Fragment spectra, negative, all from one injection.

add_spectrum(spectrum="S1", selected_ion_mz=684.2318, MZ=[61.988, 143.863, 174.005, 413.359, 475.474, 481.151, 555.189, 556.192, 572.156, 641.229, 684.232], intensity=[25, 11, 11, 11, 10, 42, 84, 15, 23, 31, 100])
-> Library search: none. Formula: undetermined. Mass differences fit HNCO to 641.229, C5H7NO3 to 555.189. Energy setting: 27.5.

add_spectrum(spectrum="S2", selected_ion_mz=683.1470, MZ=[60.993, 88.988, 133.030, 135.045, 179.036, 191.057, 284.033, 285.041, 286.044, 353.088, 593.152, 594.155], intensity=[11, 75, 4, 5, 5, 30, 45, 68, 6, 9, 100, 20], ann=["CHO3-", "C2HO4-", "C8H5O2-", "C8H7O2-", "C9H7O4-", "C7H11O6-", "C15H8O6-•", "C15H9O6-", "", "C16H17O9-", "C27H29O15- (loss of C2H2O4)", ""])
-> Ion formula probably C29H31O19-. (p = 0.59). Energy setting: 27.5.

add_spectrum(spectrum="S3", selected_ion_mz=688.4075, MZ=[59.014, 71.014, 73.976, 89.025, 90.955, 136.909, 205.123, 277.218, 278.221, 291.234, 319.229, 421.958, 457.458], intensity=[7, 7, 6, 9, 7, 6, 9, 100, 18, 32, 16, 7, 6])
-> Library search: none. Formula: undetermined. Small ions: 89.025 C3H5O3-, 71.014 C3H3O2-, 59.014 C2H3O2-. Energy setting: 27.5.

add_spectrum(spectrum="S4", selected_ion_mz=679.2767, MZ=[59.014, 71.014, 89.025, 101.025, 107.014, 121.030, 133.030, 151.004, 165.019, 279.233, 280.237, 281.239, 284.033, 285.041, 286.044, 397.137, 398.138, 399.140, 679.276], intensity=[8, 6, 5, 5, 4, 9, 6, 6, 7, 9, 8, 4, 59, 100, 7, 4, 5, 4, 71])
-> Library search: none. Formula: undetermined. Small ions: 89.025 C3H5O3-, 71.014 C3H3O2-, 59.014 C2H3O2-. Energy setting: 27.5.

add_spectrum(spectrum="S5", selected_ion_mz=683.1474, MZ=[59.014, 71.014, 83.014, 85.030, 88.988, 89.025, 101.025, 113.024, 118.981, 135.046, 151.041, 161.025, 179.036, 180.042, 193.050, 284.032, 285.009, 285.041, 286.044, 323.100, 593.151, 594.154], intensity=[28, 22, 6, 10, 12, 11, 14, 10, 12, 8, 6, 8, 15, 6, 7, 16, 6, 100, 12, 6, 86, 10], ann=["C2H3O2-", "C3H3O2-", "C4H3O2-", "C4H5O2-", "C2HO4-", "C3H5O3-", "C4H5O3-", "C5H5O3-", "", "C8H7O2-", "C8H7O3-", "C9H5O3-", "C9H7O4-", "", "C10H9O4-", "", "", "C15H9O6-", "", "C12H19O10-", "C27H29O15- (loss of C2H2O4)", ""])
-> Ion C29H31O19-, likely [M+HCOO]- of C28H30O17; structure open. (p = 0.71). Energy setting: 27.5.

add_spectrum(spectrum="S6", selected_ion_mz=679.1525, MZ=[59.014, 71.014, 85.030, 89.025, 101.025, 107.014, 113.025, 133.030, 151.004, 179.057, 193.036, 256.038, 284.033, 285.041, 286.044, 635.162, 636.166], intensity=[12, 12, 4, 9, 8, 4, 5, 5, 6, 4, 6, 5, 74, 97, 9, 100, 18], ann=["C2H3O2-", "C3H3O2-", "C4H5O2-", "C3H5O3-", "C4H5O3-", "", "C5H5O3-", "C8H5O2-", "", "C6H11O6-", "C6H9O7-", "", "C15H8O6-•", "C15H9O6-", "", "C29H31O16- (loss of CO2)", ""])
-> [M-H]- of C30H32O18; a weak lead is Luteolin 7-(6''-malonylneohesperidoside), CC1OC(OC2C(Oc3cc(O)c4c(=O)cc(-c5ccc(O)c(O)c5)oc4c3)OC(COC(=O)CC(=O)O)C(O)C2O)C(O)C(O)C1O or something close to it. Class: Flavonoids. (p = 0.53). Energy setting: 27.5.
Candidates for C30H32O18 [M-H]-, with the chance of each: Luteolin 7-(6''-malonylneohesperidoside), CC1OC(OC2C(Oc3cc(O)c4c(=O)cc(-c5ccc(O)c(O)c5)oc4c3)OC(COC(=O)CC(=O)O)C(O)C2O)C(O)C(O)C1O: 0.21; something else: 0.79

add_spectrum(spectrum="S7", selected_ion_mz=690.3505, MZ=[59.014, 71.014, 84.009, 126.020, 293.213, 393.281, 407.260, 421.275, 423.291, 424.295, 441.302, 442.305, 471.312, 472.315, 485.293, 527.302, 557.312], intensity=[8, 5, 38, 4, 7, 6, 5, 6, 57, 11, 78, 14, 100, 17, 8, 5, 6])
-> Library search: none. Formula: undetermined. Small ions: 84.009 C3H2NO2-, 71.014 C3H3O2-, 59.014 C2H3O2-. Energy setting: 27.5.

add_spectrum(spectrum="S8", selected_ion_mz=677.4950, MZ=[59.014, 71.014, 81.035, 83.050, 101.025, 125.072, 207.150, 224.177, 225.161, 226.165, 333.230, 341.292, 367.272, 433.319, 450.346, 451.329, 452.333, 550.437, 659.488, 677.497], intensity=[2, 1, 8, 21, 1, 1, 1, 3, 13, 1, 1, 1, 1, 2, 1, 7, 1, 1, 1, 100], ann=["C2H3O2-", "C3H3O2-", "C5H5O-", "C5H7O-", "C4H5O3-", "C6H9N2O-", "C12H19N2O-", "C12H22N3O-", "C12H21N2O2-", "", "", "", "C19H35N4O3-", "C24H41N4O3-", "C24H44N5O3-", "C24H43N4O4-", "", "", "C36H63N6O5- (loss of H2O)", "C36H65N6O6- precursor"])
-> Ion formula probably C36H65N6O6-. (p = 0.81). Energy setting: 27.5.

add_spectrum(spectrum="S9", selected_ion_mz=677.3551, MZ=[55.019, 58.006, 59.014, 60.993, 71.014, 72.993, 73.029, 83.014, 85.030, 87.009, 89.025, 95.014, 99.009, 101.025, 112.988, 113.025, 119.035, 145.015, 191.056, 285.041, 515.299, 677.355], intensity=[2, 1, 28, 3, 16, 2, 2, 3, 6, 3, 11, 2, 2, 11, 2, 7, 4, 5, 2, 3, 1, 100], ann=["C3H3O-", "", "C2H3O2-", "CHO3-", "C3H3O2-", "C2HO3-", "C3H5O2-", "C4H3O2-", "C4H5O2-", "C3H3O3-", "C3H5O3-", "C5H3O2-", "C4H3O3-", "C4H5O3-", "C4HO4-", "C5H5O3-", "C4H7O4-", "C5H5O5-", "C7H11O6-", "C15H9O6-", "", "C36H53O12- precursor"])
-> Ion C36H53O12-, likely [M-H]- of C36H54O12; structure open. (p = 0.79). Energy setting: 27.5.

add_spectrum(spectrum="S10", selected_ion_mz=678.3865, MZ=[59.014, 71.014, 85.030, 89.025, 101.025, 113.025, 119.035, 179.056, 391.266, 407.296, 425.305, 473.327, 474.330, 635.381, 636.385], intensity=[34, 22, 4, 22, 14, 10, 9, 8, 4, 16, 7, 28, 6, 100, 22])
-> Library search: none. Formula: undetermined. Mass differences fit HNCO to 635.381. Small ions: 119.035 C4H7O4-, 113.025 C5H5O3-, 101.025 C4H5O3-, 89.025 C3H5O3-, 71.014 C3H3O2-, 59.014 C2H3O2-. Possible markers: 89.025 (lactate). Energy setting: 27.5.

add_spectrum(spectrum="S11", selected_ion_mz=689.3399, MZ=[59.014, 61.988, 71.014, 72.993, 73.030, 75.009, 83.014, 85.030, 87.009, 89.025, 95.014, 96.960, 99.009, 101.025, 113.025, 119.035, 123.046, 437.233, 509.277, 617.297, 635.308, 689.340], intensity=[31, 2, 26, 3, 3, 2, 2, 9, 2, 18, 2, 8, 2, 15, 9, 6, 5, 2, 4, 5, 7, 100], ann=["C2H3O2-", "", "C3H3O2-", "C2HO3-", "C3H5O2-", "C2H3O3-", "C4H3O2-", "C4H5O2-", "C3H3O3-", "C3H5O3-", "C5H3O2-", "", "C4H3O3-", "C4H5O3-", "C5H5O3-", "C4H7O4-", "C7H7O2-", "", "C27H41O9- (loss of C6H12O6)", "C33H45O11- (loss of H8O4)", "C33H47O12- (loss of 3 H2O)", "C33H53O15- precursor"])
-> Ion C33H53O15-, likely [M-H]- of C33H54O15; structure open. (p = 0.79). Energy setting: 27.5.

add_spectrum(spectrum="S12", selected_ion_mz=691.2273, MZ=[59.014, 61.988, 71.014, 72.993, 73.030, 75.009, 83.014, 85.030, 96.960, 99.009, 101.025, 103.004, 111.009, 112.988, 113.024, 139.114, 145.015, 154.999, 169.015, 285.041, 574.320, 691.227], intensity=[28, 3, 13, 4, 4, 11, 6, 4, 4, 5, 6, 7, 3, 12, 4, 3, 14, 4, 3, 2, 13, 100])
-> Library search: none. Formula: undetermined. Small ions: 145.015 C5H5O5-, 139.114 C9H15O-, 113.024 C5H5O3-, 111.009 C5H3O3-, 103.004 C3H3O4-, 101.025 C4H5O3-, 99.009 C4H3O3-, 85.030 C4H5O2-, 83.014 C4H3O2-, 75.009 C2H3O3-, 73.030 C3H5O2-, 72.993 C2HO3-, 71.014 C3H3O2-, 59.014 C2H3O2-. Energy setting: 27.5.

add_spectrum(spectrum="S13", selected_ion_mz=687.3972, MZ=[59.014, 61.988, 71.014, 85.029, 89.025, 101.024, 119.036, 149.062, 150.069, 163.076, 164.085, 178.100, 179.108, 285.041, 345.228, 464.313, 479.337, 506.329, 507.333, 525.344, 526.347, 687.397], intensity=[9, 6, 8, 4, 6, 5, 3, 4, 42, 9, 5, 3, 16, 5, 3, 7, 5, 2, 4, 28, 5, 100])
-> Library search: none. Ranked ion formulas (unconfirmed): C36H55N4O9- (score 0.09, explains 96%). Mass differences fit C6H10O5 to 525.344. Small ions: 119.036 C4H7O4-, 101.024 C4H5O3-, 89.025 C3H5O3-, 85.029 C4H5O2-, 71.014 C3H3O2-, 59.014 C2H3O2-. Energy setting: 27.5.

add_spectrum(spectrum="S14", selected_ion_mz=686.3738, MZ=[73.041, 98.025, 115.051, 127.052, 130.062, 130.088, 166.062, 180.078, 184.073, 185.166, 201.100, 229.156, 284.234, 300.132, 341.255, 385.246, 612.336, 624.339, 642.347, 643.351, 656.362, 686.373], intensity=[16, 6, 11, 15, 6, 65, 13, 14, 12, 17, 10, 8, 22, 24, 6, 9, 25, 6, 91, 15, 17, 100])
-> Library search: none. Formula: undetermined. Small ions: 130.088 C6H12NO2-, 127.052 C5H7N2O2-, 115.051 C4H7N2O2-, 98.025 C4H4NO2-, 73.041 C2H5N2O-. Energy setting: 27.5.

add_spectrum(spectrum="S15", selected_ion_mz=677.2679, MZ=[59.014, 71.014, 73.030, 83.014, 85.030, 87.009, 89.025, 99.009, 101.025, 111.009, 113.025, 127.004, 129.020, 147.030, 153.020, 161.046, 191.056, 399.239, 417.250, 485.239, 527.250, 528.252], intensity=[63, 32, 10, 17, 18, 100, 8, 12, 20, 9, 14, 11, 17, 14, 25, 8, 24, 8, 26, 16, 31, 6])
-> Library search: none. Ranked ion formulas (unconfirmed): C30H45O17- (score 0.68, explains 100%). Assuming C30H45O17-: fragments: 527.250 C26H39O11-, 485.239 C24H37O10-, 417.250 C21H37O8-, 399.239 C21H35O7-, 191.056 C7H11O6-, 161.046 C6H9O5-, 153.020 C7H5O4-, 147.030 C5H7O5-, 129.020 C5H5O4-, 127.004 C5H3O4-, 113.025 C5H5O3-, 111.009 C5H3O3-, 101.025 C4H5O3-, 99.009 C4H3O3-, 89.025 C3H5O3-, 87.009 C3H3O3-, 85.030 C4H5O2-, 83.014 C4H3O2-, 73.030 C3H5O2-, 71.014 C3H3O2-, 59.014 C2H3O2-. Energy setting: 27.5.

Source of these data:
Organism listed for the study: Platycodon grandiflorus
Instrument: Q Exactive
Title: Reference metabolome of Platycodon grandiflorus, several tissues, redundant spectra removed
